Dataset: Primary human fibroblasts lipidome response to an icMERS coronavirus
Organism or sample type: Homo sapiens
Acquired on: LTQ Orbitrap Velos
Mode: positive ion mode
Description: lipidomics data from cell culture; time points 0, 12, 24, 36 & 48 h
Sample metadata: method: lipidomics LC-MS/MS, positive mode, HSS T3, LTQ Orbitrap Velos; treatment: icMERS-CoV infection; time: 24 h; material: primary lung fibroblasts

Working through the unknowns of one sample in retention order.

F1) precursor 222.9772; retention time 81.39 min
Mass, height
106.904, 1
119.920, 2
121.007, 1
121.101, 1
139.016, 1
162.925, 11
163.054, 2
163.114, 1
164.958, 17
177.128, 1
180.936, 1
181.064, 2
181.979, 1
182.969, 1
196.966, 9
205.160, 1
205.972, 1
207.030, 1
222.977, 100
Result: Likely inorganic or metal-containing ion.

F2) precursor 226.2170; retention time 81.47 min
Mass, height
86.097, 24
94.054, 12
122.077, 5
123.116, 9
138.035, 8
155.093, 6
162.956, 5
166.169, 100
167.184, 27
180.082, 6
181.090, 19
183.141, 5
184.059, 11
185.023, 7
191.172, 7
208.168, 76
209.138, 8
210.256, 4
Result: Tentative composition C14H28NO+. Some main peaks are unassigned, so the spectrum may be mixed.

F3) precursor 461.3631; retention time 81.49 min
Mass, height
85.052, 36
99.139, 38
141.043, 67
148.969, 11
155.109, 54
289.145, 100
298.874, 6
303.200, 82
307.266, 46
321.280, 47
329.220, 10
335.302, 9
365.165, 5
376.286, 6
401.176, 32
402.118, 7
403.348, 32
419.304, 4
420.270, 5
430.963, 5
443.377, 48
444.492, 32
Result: Tentative composition C29H49O4+. A better scan would help confirm this. Some main peaks are unassigned, so the spectrum may be mixed.

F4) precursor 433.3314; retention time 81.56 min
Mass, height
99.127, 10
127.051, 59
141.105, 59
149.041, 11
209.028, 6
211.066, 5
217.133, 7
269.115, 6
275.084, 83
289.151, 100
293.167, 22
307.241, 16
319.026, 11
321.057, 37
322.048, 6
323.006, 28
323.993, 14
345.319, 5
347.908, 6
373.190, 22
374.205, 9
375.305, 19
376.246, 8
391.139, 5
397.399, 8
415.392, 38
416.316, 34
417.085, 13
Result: Tentative composition C27H45O4+. A better scan would help confirm this. Some main peaks are unassigned, so the spectrum may be mixed.

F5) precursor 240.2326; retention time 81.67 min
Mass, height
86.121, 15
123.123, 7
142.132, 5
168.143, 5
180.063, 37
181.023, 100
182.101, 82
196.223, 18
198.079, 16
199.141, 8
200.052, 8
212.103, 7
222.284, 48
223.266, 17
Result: Tentative composition C15H30NO+. A better scan would help confirm this. Some main peaks are unassigned, so the spectrum may be mixed.

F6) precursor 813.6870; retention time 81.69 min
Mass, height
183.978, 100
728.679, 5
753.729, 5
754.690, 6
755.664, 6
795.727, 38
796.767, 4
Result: Tentative composition C47H94N2O6P+. A better scan would help confirm this.

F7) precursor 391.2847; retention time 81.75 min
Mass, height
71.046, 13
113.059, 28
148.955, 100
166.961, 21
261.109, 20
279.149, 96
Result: Tentative composition C24H39O4+. Some main peaks are unassigned, so the spectrum may be mixed.

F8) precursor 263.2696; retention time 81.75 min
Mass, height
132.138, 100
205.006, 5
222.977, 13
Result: Tentative composition C14H35N2O2+.
Peaks: 132.138 C7H18NO+

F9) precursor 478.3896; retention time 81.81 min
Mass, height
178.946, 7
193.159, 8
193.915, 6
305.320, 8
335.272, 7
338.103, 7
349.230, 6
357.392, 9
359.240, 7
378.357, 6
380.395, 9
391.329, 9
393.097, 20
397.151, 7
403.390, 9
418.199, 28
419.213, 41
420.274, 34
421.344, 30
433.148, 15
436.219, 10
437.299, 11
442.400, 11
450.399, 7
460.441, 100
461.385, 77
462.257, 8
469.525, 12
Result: Tentative composition C29H52NO4+. Some main peaks are unassigned, so the spectrum may be mixed.

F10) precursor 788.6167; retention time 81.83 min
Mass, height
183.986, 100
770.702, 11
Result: Tentative composition C44H87NO8P+. Some main peaks are unassigned, so the spectrum may be mixed.

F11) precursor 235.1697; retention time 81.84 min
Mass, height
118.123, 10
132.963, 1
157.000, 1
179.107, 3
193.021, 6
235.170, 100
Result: Tentative composition C15H23O2+. A better scan would help confirm this.

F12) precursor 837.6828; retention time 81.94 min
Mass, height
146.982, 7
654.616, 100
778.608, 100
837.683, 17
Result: Likely the lipid SM 42:1;O2 (C47H95N2O6P, [M+Na]+).
Peaks: 837.683 C47H95N2NaO6P+ (precursor) | 778.608 C44H86NNaO6P+ loss of C3H9N | 146.982 C2H5NaO4P+

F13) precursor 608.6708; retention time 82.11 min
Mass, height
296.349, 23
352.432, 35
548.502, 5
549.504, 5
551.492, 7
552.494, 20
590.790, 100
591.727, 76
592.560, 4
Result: Likely inorganic or metal-containing ion. A better scan would help confirm this.

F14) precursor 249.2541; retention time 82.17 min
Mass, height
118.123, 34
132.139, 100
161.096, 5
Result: Small ions: 132.139 C7H18NO+, 118.123 C6H16NO+. Formula: undetermined. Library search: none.

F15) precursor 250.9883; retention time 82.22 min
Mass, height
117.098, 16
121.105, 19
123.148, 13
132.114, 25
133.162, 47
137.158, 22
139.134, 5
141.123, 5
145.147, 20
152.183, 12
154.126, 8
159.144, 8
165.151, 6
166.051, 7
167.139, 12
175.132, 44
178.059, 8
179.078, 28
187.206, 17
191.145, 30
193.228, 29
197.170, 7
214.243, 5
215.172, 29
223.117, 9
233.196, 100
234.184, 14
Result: Likely inorganic or metal-containing ion. A better scan would help confirm this.

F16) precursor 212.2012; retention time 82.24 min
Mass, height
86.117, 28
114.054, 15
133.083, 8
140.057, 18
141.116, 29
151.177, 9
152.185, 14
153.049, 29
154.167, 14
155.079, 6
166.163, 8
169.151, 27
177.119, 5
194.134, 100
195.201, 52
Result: Tentative composition C13H26NO+. Some main peaks are unassigned, so the spectrum may be mixed.

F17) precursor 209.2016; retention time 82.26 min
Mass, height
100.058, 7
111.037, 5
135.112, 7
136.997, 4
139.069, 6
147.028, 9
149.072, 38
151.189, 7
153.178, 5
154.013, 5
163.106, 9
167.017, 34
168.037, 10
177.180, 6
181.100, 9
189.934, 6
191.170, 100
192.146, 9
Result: Ion formula C13H25N2+; adduct and structure open. A better scan would help confirm this. Some main peaks are unassigned, so the spectrum may be mixed.

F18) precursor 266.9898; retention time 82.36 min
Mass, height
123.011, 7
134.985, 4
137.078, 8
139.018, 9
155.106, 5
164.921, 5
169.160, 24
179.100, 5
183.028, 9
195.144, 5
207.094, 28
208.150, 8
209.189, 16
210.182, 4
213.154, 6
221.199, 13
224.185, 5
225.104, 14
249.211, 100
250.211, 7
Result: Likely inorganic or metal-containing ion. A better scan would help confirm this.

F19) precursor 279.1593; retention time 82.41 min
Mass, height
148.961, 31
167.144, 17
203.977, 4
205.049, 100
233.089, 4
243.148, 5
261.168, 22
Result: Ion formula C16H23O4+; adduct and structure open. A better scan would help confirm this. Some main peaks are unassigned, so the spectrum may be mixed.
